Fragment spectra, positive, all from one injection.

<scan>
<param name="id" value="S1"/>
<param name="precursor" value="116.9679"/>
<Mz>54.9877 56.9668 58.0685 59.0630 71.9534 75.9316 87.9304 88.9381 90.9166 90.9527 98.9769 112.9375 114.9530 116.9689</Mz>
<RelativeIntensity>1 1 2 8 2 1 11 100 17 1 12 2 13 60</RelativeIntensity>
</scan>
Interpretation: Reads as inorganic or metal-containing ion. Observed at 887 s.

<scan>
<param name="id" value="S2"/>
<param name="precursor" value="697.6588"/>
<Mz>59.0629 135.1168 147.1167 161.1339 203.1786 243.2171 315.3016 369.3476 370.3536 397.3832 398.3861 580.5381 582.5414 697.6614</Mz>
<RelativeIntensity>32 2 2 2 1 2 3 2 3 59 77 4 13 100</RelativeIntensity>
<ion>"" "" "" "" "" "" "" "" "" "C29H49+" "" "" "C40H70O2+•" "C46H85N2O2+ precursor"</ion>
</scan>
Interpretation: Ion formula probably C46H85N2O2+. This ion alone may not settle the call. Observed at 675 s.

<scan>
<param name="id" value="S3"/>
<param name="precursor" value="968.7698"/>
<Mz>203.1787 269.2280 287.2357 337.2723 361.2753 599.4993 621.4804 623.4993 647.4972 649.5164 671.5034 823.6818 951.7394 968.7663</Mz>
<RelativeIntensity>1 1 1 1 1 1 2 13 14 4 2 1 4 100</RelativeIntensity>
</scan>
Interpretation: Composition C63H102NO6+; not identified further. Observed at 598 s.

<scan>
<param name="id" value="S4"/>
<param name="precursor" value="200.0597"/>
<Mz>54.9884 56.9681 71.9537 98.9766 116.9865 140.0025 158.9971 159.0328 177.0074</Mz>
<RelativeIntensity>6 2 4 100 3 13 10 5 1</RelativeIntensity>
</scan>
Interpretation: Reads as calcium adduct ion (CaC7H14NO3+). Observed at 1141 s.

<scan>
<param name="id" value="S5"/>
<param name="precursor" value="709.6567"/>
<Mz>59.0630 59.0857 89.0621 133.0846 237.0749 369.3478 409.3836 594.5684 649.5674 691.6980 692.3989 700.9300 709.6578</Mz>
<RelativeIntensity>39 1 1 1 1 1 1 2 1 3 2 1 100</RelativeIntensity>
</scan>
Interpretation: Ion formula probably C47H85N2O2+. This ion alone may not settle the call. Observed at 664 s.

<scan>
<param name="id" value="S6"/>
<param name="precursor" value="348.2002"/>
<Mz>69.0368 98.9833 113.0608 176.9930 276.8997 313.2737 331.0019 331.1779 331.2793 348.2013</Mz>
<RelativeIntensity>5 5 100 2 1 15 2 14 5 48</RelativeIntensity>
<ion>"" "" "C6H9O2+" "" "" "" "" "C16H27O7+ (NH3 lost)" "" "C16H30NO7+ precursor"</ion>
</scan>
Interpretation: Tentatively Tetraethylene glycol dimethacrylate, C=C(C)C(=O)OCCOCCOCCOCCOC(=O)C(=C)C or a related isomer (C16H26O7, [M+NH4]+). Observed at 1192 s.
Possible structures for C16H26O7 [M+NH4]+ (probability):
- Tetraethylene glycol dimethacrylate, C=C(C)C(=O)OCCOCCOCCOCCOC(=O)C(=C)C: 42%
- not listed: 58%

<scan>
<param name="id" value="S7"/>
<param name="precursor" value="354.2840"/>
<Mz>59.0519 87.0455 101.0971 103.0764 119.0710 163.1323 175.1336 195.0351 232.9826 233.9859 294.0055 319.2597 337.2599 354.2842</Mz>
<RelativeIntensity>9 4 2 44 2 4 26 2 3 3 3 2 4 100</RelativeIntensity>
<ion>"" "" "C6H13O+" "C5H11O2+" "C5H11O3+" "C8H19O3+" "C9H19O3+" "" "" "" "" "" "C17H37O6+ (NH3 lost)" "C17H40NO6+ precursor"</ion>
</scan>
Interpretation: Tentatively CCCCOCCOCCOCOCCOCCOCCCC or a related isomer (C17H36O6, [M+NH4]+). Observed at 760 s.
Possible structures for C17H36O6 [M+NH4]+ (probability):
- CCCCOCCOCCOCOCCOCCOCCCC: 39%
- not listed: 61%

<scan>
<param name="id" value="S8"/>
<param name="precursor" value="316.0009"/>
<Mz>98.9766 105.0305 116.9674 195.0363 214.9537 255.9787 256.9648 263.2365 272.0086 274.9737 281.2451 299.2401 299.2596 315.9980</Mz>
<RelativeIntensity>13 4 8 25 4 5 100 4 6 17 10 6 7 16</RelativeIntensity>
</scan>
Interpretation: Reads as inorganic or metal-containing ion. Observed at 988 s.

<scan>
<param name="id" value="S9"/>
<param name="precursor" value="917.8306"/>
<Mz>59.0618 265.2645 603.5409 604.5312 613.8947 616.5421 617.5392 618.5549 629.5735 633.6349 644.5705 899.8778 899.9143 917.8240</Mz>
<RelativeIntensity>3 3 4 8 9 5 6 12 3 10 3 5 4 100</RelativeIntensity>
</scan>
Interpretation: Ion formula probably C58H110NO6+. What was isolated is the M+1 isotope of that ion. Observed at 656 s.

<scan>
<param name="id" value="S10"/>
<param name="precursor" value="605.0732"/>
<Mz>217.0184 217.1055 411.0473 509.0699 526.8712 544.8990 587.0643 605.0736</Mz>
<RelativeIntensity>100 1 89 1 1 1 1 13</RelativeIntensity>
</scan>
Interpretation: Formula candidates: C24H22NaO17+, score 0.46; C21H21N2O19+, score 0.11. Observed at 815 s.

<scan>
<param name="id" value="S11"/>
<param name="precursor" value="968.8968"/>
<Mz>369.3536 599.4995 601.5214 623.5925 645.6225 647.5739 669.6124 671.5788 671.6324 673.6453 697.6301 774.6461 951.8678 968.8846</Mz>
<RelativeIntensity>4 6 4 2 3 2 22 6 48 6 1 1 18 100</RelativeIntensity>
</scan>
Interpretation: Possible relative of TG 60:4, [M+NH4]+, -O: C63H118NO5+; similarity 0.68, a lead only. Observed at 683 s.

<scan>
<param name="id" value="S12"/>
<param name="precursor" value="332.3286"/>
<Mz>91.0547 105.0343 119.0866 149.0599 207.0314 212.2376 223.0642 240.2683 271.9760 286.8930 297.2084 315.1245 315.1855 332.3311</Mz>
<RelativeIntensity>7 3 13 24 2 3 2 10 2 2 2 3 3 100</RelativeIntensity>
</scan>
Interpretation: Ion formula probably C23H42N+. Observed at 850 s.

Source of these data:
Source: Homo sapiens
Clinical group: bipolar disorder (type I)
Material: fasted plasma
Method: positive mode QTOF
Study: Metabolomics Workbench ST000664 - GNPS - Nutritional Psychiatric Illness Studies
Tags: Metabolomics Workbench, ST000664, MS analysis
